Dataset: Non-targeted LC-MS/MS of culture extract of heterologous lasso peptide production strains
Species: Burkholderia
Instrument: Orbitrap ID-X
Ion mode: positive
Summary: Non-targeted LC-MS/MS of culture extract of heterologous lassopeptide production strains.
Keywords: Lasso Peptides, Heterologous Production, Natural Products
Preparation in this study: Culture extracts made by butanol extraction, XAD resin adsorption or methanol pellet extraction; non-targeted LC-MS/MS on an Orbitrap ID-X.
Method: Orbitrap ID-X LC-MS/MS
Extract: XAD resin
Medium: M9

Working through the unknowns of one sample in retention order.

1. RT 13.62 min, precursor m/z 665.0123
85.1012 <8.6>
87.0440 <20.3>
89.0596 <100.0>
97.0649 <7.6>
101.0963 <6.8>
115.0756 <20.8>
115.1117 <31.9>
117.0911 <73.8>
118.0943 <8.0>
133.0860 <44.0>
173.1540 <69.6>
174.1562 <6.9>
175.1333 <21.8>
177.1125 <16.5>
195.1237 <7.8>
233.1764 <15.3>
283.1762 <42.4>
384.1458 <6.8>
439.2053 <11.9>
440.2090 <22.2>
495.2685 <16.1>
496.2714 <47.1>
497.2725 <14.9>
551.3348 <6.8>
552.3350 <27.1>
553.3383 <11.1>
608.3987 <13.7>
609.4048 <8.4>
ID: Fragments with one fitting formula: 173.1540 C10H21O2+, 117.0911 C6H13O2+, 115.1117 C7H15O+, 115.0756 C6H11O2+, 101.0963 C6H13O+, 97.0649 C6H9O+, 89.0596 C4H9O2+, 87.0440 C4H7O2+, 85.1012 C6H13+. Often a marker: 89.0596 (polyethylene glycol unit); isomers are possible. No confident formula. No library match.

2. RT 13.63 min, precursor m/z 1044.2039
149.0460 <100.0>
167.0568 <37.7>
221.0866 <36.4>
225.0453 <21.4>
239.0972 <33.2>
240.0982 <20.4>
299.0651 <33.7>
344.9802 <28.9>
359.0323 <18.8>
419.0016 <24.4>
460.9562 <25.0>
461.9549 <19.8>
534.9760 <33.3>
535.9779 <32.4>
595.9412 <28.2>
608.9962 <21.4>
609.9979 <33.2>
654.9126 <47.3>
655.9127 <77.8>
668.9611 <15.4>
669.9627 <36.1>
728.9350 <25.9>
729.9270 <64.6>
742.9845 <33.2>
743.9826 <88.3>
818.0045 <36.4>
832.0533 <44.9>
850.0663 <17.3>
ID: Fragments with one fitting formula: 167.0568 C6H7N4O2+, 149.0460 C6H5N4O+. No confident formula. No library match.

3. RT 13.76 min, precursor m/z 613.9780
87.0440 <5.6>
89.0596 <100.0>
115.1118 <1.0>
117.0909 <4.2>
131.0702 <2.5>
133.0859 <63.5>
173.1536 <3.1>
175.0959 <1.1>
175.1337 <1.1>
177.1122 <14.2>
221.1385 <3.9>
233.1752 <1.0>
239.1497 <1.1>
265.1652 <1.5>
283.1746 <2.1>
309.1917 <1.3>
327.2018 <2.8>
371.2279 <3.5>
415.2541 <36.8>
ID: Fragments with one fitting formula: 89.0596 C4H9O2+, 87.0440 C4H7O2+. Often a marker: 89.0596 (polyethylene glycol unit); isomers are possible. No confident formula. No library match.

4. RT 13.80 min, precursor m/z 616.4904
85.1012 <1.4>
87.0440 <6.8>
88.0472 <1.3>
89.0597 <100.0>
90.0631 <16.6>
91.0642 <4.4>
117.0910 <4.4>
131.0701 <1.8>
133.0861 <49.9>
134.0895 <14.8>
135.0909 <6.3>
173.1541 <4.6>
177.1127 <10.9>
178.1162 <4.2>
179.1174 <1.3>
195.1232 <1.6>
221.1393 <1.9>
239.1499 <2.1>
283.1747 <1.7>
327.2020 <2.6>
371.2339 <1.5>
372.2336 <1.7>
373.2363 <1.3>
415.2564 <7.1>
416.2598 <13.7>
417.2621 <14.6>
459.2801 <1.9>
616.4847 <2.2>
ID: Best ion formula, uncertain: C31H68NO10+. The selected precursor is its M+2 isotope peak.

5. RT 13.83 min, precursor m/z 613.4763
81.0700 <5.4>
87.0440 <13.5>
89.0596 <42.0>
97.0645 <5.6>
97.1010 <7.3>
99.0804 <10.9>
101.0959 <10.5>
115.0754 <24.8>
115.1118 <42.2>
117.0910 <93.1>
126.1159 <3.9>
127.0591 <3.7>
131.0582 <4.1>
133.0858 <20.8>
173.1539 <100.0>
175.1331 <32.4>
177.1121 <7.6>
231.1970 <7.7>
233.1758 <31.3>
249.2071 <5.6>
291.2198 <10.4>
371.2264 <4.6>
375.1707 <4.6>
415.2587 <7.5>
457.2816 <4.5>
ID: Fragments with one fitting formula: 173.1539 C10H21O2+, 117.0910 C6H13O2+, 115.1118 C7H15O+, 115.0754 C6H11O2+, 101.0959 C6H13O+, 99.0804 C6H11O+, 97.1010 C7H13+, 97.0645 C6H9O+, 89.0596 C4H9O2+, 87.0440 C4H7O2+, 81.0700 C6H9+. Often a marker: 89.0596 (polyethylene glycol unit); isomers are possible. No confident formula. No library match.

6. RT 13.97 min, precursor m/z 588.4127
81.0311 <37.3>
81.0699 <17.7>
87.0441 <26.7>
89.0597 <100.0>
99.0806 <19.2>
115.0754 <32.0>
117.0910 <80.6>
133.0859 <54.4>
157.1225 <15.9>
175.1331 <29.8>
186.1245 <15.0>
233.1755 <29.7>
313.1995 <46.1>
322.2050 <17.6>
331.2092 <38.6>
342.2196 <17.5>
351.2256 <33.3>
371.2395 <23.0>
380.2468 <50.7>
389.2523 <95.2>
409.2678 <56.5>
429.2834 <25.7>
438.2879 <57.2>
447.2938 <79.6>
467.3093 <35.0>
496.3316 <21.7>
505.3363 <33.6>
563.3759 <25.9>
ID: Fragments with one fitting formula: 157.1225 C9H17O2+, 117.0910 C6H13O2+, 115.0754 C6H11O2+, 99.0806 C6H11O+, 89.0597 C4H9O2+, 87.0441 C4H7O2+, 81.0699 C6H9+. Often a marker: 89.0597 (polyethylene glycol unit); isomers are possible. No confident formula. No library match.

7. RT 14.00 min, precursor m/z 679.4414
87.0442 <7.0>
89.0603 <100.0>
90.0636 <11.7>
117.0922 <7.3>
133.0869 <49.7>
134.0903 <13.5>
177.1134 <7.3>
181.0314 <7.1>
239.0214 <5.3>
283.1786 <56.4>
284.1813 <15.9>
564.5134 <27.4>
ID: Best ion formula, uncertain: C36H64NaO10+. The call may need more than this one scan.
Peak assignments: 87.0442 C4H7O2+
